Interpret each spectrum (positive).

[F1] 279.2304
strong (>30%): 67.055 [C5H7+] 81.070 [C6H9+]
medium (5-30%): 149.020 121.027 95.086 [C7H11+] 55.055 [C4H7+] 79.053 [C6H7+] 65.039 [C5H5+] 93.067 91.053 [C7H7+] 93.033 [C6H5O+] 77.036 69.069 [C5H9+] 109.099 [C8H13+] 96.088 105.068 [C8H9+]
weak (<5%): 121.099 131.090
Likely formula C18H30O2 ([M+H]+, ion C18H31O2+). Likely class: Fatty Acyls. (p = 0.71). Retention 42.2 min.

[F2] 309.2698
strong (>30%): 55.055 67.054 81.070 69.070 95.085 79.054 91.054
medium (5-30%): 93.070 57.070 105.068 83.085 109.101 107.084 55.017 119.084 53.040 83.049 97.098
Fragments with one fitting formula: 109.101 C8H13+, 95.085 C7H11+, 93.070 C7H9+, 83.085 C6H11+, 81.070 C6H9+, 69.070 C5H9+, 67.054 C5H7+, 57.070 C4H9+, 55.055 C4H7+, 55.017 C3H3O+, 53.040 C4H5+. Retention 42.1 min.

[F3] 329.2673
strong (>30%): 95.085 [C7H11+] 85.101 [C6H13+] 81.069 [C6H9+] 113.095 [C7H13O+] 57.070 [C4H9+] 109.101 [C8H13+] 67.054 [C5H7+] 133.101 71.085 [C5H11+] 69.071 [C5H9+]
medium (5-30%): 121.101 279.233 135.114 93.068 137.130 123.116 [C9H15+] 149.128 83.083
A weak lead: FA 18:1;O2 methyl ester, C19H36O4, [M+H]+. (p = 0.64). Retention 42.5 min.

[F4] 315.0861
strong (>30%): 83.013 [C4H3O2+] 103.053 [C8H7+] 115.037 151.001 68.997 [C3HO2+] 59.013 [C2H3O2+] 139.038 [C7H7O3+] 183.030
medium (5-30%): 83.042 211.025 55.054 [C4H7+] 131.047 [C9H7O+] 105.070 [C8H9+] 81.071 [C6H9+] 95.086 69.070 [C5H9+] 107.012 93.070 [C7H9+]
Likely formula C17H14O6 ([M+H]+, ion C17H15O6+). A better scan would help confirm this. (p = 0.80). Retention 41.9 min.
Structure candidates for C17H14O6 [M+H]+, most likely first: Methylpedicinin, COC1=C(OC)C(=O)C(C(=O)C=Cc2ccccc2)=C(O)C1=O, p=17%; 6,7-dimethoxy-2-phenyl-2,3-dihydrochromene-4,5,8-trione, COC1=C(OC)C(=O)C2=C(OC(c3ccccc3)CC2=O)C1=O, p=10%; none of these, p=73%

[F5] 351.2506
strong (>30%): 351.249 [precursor]
medium (5-30%): 81.069 [C6H9+] 135.112 57.069 [C4H9+] 139.109 [C7H16NaO+] 107.084 95.090 69.069 [C5H9+] 223.126 121.098 165.093
weak (<5%): 67.055 [C5H7+] 93.071 123.123 99.081 [C6H11O+] 109.098 55.058 79.053 [C6H7+]
Likely formula C19H36O4 ([M+Na]+, ion C19H36NaO4+). This ion alone may not settle the call. (p = 0.79). Retention 43.0 min.

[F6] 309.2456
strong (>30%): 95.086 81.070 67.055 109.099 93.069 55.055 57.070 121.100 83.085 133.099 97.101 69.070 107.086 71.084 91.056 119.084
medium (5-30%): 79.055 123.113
Fragments with one fitting formula: 107.086 C8H11+, 97.101 C7H13+, 95.086 C7H11+, 83.085 C6H11+, 81.070 C6H9+, 79.055 C6H7+, 69.070 C5H9+, 67.055 C5H7+, 57.070 C4H9+, 55.055 C4H7+. Retention 42.7 min.

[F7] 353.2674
strong (>30%): 67.054 [C5H7+] 81.070 [C6H9+] 57.070 [C4H9+] 95.085 [C7H11+] 55.054 [C4H7+] 57.034 [C3H5O+] 79.055 [C6H7+]
medium (5-30%): 93.070 [C7H9+] 69.070 [C5H9+] 71.086 [C5H11+] 105.070 [C8H9+] 107.086 [C8H11+] 83.085 [C6H11+] 91.054 [C7H7+] 85.064 [C5H9O+] 131.081 109.101 [C8H13+] 119.083 [C9H11+]
Probably MG 18:3, C21H36O4, as [M+H]+. (p = 0.75). Retention 42.0 min.

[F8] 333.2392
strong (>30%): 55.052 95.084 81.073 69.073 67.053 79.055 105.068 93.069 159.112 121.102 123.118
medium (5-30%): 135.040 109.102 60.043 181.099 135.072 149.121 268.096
Ion formula probably C21H33O3+. A better scan would help confirm this. Some main peaks are unassigned, so the spectrum may be mixed. Retention 43.2 min.

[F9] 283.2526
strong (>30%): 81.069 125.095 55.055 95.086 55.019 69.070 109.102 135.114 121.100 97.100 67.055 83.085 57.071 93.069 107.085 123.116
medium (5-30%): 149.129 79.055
Fragments with one fitting formula: 83.085 C6H11+, 79.055 C6H7+, 69.070 C5H9+, 67.055 C5H7+, 57.071 C4H9+, 55.055 C4H7+, 55.019 C3H3O+. Retention 43.1 min.

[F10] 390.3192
strong (>30%): 67.054 [C5H7+] 55.055 [C4H7+] 71.050 [C4H7O+] 109.100 [C8H13+] 81.069 [C6H9+] 83.084 [C6H11+]
medium (5-30%): 93.069 [C7H9+] 95.085 [C7H11+] 97.100 [C7H13+] 207.032 69.072 79.053 [C6H7+] 107.086 [C8H11+] 190.995 105.071 155.103 125.095 [C8H13O+] 91.057
Likely formula C21H40O5 ([M+NH4]+, ion C21H44NO5+). (p = 0.76). Retention 42.1 min.

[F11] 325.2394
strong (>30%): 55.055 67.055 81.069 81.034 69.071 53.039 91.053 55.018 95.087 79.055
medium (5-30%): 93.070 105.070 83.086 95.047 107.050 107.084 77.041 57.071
Fragments with one fitting formula: 105.070 C8H9+, 95.087 C7H11+, 93.070 C7H9+, 83.086 C6H11+, 79.055 C6H7+, 67.055 C5H7+, 55.055 C4H7+, 55.018 C3H3O+, 53.039 C4H5+. Retention 41.8 min.

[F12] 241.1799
strong (>30%): 71.049 [C4H7O+] 93.069 [C7H9+] 81.069 [C6H9+] 55.055 [C4H7+] 67.053 [C5H7+] 159.116 [C12H15+]
medium (5-30%): 105.068 [C8H9+] 79.052 [C6H7+] 95.042 97.098 95.089 133.106 117.068 [C9H9+] 119.079 180.099 128.063 69.068 130.079
Ion formula probably C14H25O3+. (p = 0.54). Retention 42.0 min.

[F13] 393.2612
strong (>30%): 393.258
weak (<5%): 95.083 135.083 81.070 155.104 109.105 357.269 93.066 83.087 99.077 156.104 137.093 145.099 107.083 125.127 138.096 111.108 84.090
Ion formula probably C23H37O5+. Retention 42.1 min.

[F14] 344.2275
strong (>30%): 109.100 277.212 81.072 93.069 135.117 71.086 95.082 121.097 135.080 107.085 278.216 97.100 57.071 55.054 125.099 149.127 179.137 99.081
Fragments with one fitting formula: 135.117 C10H15+, 99.081 C6H11O+, 97.100 C7H13+, 71.086 C5H11+, 57.071 C4H9+, 55.054 C4H7+. Retention 42.3 min.

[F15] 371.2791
strong (>30%): 55.018 [C3H3O+] 69.070 [C5H9+] 55.055 [C4H7+] 81.070 [C6H9+] 67.054 [C5H7+] 83.048 [C5H7O+] 93.070 [C7H9+]
medium (5-30%): 79.055 [C6H7+] 83.086 [C6H11+] 97.064 [C6H9O+] 95.086 [C7H11+] 57.071 [C4H9+] 107.084 [C8H11+] 121.099 97.097 137.063 57.033 [C3H5O+] 105.070 [C8H9+]
Ion formula C21H39O5+; adduct and structure open. (p = 0.99). Retention 42.4 min.

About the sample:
Species: Sarcandra hainanensis
Mass spectrometer: 6520B Q-TOF LC/MS
Preparation in this study: Plant extract analysed by UPLC-MS/MS on an Agilent 6520B Q-TOF in positive mode, with separate acquisitions for precursor ranges 200-400, 400-600 and 600-1000.
Sample metadata: material: plant extract
Study: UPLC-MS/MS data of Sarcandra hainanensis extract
